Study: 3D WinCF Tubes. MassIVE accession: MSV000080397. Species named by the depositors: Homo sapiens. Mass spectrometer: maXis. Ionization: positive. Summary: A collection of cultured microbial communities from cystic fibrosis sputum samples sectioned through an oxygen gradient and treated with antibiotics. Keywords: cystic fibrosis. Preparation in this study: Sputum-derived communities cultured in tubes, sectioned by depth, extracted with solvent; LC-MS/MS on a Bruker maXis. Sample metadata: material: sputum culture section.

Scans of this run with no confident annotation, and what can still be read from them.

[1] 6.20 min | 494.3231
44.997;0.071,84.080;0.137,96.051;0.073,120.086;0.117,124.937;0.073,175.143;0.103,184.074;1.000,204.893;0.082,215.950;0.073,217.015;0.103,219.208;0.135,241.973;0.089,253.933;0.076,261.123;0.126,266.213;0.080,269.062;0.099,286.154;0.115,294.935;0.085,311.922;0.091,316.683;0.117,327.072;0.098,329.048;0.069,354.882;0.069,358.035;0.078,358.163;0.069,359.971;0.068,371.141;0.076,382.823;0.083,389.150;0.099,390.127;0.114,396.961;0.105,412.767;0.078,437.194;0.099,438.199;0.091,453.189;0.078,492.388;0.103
Best ion formula, uncertain: C24H49NO7P+. Class: Glycerophospholipids.
Peak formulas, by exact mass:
- 261.123 C12H22O4P+
- 219.208 C16H27+
- 84.080 C5H10N+
- 44.997 CHO2+

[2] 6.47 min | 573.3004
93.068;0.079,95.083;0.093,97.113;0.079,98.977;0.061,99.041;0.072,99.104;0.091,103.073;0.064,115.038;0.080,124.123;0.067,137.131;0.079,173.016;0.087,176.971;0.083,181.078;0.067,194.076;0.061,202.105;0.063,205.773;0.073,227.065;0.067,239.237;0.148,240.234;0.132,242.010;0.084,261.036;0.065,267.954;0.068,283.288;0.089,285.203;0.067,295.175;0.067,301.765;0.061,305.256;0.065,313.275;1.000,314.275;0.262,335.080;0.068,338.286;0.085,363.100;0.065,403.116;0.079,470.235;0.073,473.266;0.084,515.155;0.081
A weak lead: LPI 16:0, C25H49O12P, [M+H]+.
Peak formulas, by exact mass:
- 473.266 C24H42O7P+ (CH8O5 lost)
- 313.275 C19H37O3+
- 295.175 C13H27O7+
- 285.203 C16H29O4+
- 239.237 C16H31O+
- 137.131 C10H17+
- 115.038 C5H7O3+

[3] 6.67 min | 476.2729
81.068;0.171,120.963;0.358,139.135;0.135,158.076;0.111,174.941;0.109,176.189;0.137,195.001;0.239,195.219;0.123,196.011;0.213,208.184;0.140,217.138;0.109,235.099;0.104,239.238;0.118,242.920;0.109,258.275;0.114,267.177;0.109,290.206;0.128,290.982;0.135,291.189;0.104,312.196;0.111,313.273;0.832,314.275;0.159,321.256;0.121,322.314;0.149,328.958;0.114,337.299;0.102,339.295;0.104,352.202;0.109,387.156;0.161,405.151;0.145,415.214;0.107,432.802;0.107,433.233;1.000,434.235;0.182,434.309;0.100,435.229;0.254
A weak lead: LPE 16:0, C21H44NO7P, [M+Na]+.
Peak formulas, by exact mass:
- 433.233 C19H39NaO7P+ (C2H5N lost)
- 352.202 C19H31NO3P+ (C2H13NaO4 lost)
- 321.256 C17H38O3P+ (C4H6NNaO4 lost)
- 313.273 C19H37O3+ (C2H7NNaO4P lost)
- 239.238 C16H31O+
- 195.001 C3H9NaO6P+

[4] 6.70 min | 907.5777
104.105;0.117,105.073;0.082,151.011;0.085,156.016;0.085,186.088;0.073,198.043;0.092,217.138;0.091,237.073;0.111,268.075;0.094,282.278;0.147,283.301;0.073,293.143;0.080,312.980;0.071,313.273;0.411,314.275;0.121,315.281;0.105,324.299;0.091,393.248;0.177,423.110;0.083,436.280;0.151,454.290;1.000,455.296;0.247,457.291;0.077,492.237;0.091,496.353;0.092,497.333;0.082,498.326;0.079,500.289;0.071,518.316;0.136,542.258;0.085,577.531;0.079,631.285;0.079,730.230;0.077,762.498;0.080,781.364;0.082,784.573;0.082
Best ion formula, uncertain: C42H89N2O14P2+.
Peak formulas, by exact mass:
- 500.289 C22H48NO7P2+
- 282.278 C18H36NO+
- 268.075 C19H10NO+
- 237.073 C7H13N2O7+
- 198.043 C5H14NO3P2+
- 186.088 C5H17NO4P+

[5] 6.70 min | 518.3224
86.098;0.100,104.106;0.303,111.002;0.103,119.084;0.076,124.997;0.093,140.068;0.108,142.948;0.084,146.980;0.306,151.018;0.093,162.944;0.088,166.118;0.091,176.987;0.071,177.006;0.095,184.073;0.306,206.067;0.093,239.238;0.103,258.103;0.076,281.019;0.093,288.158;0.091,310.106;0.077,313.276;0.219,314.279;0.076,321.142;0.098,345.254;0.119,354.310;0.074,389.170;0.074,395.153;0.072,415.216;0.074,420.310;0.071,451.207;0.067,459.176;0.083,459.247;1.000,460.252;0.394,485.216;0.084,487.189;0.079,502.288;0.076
Likely the lipid LPC 16:0 (C24H50NO7P, [M+Na]+).
Peak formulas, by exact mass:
- 502.288 C23H46NNaO7P+ (CH4 lost)
- 459.247 C21H41NaO7P+ (C3H9N lost)
- 389.170 C16H31NaO7P+ (C8H19N lost)
- 321.142 C12H27NaO6P+ (C12H23NO lost)
- 288.158 C10H27NO6P+
- 166.118 C8H17NNaO+
- 146.980 C2H5NaO4P+
- 140.068 C5H11NNaO2+
- 104.106 C5H14NO+

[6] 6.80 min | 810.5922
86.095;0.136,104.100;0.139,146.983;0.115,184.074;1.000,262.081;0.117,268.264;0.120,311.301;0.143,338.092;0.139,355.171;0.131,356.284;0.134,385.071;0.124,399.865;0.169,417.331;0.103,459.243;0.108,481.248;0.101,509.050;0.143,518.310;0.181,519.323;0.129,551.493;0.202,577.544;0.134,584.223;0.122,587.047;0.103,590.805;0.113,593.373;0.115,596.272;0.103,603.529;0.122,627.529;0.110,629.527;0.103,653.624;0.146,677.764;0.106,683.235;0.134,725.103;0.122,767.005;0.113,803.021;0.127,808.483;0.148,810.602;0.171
Best ion formula, uncertain: C46H85NO8P+. A better scan would help confirm this.

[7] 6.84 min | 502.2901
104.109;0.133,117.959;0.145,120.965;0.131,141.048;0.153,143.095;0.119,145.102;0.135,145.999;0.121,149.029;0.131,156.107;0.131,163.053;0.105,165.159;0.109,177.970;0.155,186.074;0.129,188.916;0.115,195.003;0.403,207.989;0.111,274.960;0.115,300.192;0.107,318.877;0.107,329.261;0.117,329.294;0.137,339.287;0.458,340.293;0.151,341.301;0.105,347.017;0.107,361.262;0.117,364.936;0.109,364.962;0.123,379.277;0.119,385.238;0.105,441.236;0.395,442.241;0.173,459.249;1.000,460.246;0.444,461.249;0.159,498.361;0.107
Ion C23H46NNaO7P+, likely [M+Na]+ of C23H46NO7P; structure open. Class: Glycerophospholipids.
Peak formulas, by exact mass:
- 459.249 C21H41NaO7P+ (C2H5N lost)
- 441.236 C21H39NaO6P+ (C2H7NO lost)
- 379.277 C21H40NaO4+ (C2H6NO3P lost)
- 341.301 C21H41O3+ (C2H5NNaO4P lost)
- 300.192 C12H31NO5P+
- 163.053 C13H7+
- 145.999 C4H5NO3P+

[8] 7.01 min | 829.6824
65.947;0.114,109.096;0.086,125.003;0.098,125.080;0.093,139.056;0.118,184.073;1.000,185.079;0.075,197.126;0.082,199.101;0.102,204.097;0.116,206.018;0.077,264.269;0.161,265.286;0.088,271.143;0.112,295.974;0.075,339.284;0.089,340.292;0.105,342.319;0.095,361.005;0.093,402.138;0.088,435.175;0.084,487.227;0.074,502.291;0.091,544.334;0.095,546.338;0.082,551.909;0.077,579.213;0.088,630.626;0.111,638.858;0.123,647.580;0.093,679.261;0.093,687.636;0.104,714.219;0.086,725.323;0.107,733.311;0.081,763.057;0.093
Best ion formula, uncertain: C47H94N2O7P+.
Peak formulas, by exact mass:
- 265.286 C19H37+
- 264.269 C18H34N+
